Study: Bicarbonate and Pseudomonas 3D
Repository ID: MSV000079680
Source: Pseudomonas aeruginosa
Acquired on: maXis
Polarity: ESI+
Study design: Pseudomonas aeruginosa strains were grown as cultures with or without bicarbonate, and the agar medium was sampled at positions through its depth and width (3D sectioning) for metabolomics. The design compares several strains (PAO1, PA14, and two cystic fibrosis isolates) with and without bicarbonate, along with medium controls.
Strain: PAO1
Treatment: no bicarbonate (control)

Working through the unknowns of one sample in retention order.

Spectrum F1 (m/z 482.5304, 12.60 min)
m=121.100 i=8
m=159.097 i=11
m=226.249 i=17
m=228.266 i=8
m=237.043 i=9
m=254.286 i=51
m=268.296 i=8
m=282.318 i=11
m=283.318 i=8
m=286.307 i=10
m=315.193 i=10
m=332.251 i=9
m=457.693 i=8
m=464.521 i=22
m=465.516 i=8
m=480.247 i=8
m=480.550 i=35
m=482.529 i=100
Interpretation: Composition C32H68NO+; not identified further. This scan alone may not settle the call.

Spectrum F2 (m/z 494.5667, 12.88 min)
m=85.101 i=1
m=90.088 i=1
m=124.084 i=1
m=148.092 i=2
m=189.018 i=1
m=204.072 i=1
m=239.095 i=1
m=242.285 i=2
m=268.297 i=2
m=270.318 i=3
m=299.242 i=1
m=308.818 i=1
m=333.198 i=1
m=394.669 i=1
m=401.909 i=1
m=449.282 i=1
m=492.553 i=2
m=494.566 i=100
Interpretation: Ion formula probably C34H72N+.

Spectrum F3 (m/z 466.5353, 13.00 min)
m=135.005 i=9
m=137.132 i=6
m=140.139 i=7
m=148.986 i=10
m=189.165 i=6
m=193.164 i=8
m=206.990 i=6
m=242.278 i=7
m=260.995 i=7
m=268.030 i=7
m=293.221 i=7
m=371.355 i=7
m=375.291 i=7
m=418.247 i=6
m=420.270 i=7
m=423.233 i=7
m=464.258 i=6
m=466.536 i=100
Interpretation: Ion formula probably C32H68N+. This scan alone may not settle the call.

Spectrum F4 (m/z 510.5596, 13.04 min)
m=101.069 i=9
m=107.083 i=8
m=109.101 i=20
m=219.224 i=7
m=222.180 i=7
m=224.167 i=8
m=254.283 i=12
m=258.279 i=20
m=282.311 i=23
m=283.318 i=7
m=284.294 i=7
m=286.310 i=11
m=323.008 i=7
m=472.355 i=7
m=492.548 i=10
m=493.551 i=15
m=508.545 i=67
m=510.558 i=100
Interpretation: Ion formula probably C34H72NO+.

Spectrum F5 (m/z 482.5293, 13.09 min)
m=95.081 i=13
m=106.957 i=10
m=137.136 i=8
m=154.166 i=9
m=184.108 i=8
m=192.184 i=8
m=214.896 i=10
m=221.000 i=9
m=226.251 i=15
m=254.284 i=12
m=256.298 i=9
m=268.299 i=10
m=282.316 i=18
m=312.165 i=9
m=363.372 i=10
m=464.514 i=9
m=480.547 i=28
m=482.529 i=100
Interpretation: Composition C32H68NO+; not identified further. This scan alone may not settle the call.

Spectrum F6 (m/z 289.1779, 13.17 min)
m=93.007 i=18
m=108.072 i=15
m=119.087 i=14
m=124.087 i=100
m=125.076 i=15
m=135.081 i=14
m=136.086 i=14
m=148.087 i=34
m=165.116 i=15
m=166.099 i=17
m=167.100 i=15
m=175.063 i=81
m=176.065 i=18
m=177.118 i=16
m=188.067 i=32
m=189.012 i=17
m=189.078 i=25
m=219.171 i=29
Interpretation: Small ions: 135.081 C9H11O+.

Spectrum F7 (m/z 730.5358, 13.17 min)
m=87.044 i=11 C4H7O2+
m=95.089 i=15
m=121.108 i=19
m=135.115 i=12 C10H15+
m=158.961 i=18
m=184.072 i=34 C5H15NO4P+
m=185.078 i=12
m=224.017 i=17
m=248.176 i=10
m=256.964 i=18
m=264.930 i=11
m=270.001 i=10
m=280.265 i=10 C18H34NO+
m=320.862 i=11
m=589.517 i=100 C38H69O4+
m=590.518 i=80
m=591.530 i=30
m=592.570 i=14
Interpretation: Ion formula probably C40H77NO8P+. Likely class: Glycerophospholipids. Confidence 0.86.

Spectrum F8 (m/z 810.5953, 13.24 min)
m=86.099 i=14
m=146.980 i=16
m=184.074 i=100
m=185.075 i=12
m=207.999 i=17 C5H7NO6P+
m=460.255 i=12 C23H41O7P+•
m=470.711 i=13
m=548.331 i=11 C27H51NO8P+
m=605.538 i=12
m=606.793 i=13
m=615.742 i=12
m=620.793 i=11
m=626.510 i=13
m=627.530 i=16
m=699.091 i=14
m=751.517 i=21
m=808.616 i=13
m=810.588 i=20
Interpretation: Probably PC 38:4, C46H84NO8P, as [M+H]+. This scan alone may not settle the call. Confidence 0.75.

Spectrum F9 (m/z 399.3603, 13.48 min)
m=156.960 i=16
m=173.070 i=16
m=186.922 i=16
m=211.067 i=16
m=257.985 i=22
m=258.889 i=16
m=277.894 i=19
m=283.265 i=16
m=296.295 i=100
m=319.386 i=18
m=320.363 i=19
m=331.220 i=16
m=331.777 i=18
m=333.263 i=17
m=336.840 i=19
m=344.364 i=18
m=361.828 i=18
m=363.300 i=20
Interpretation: Ion formula probably C23H47N2O3+. This scan alone may not settle the call. Some main peaks are unassigned, so the spectrum may be mixed.
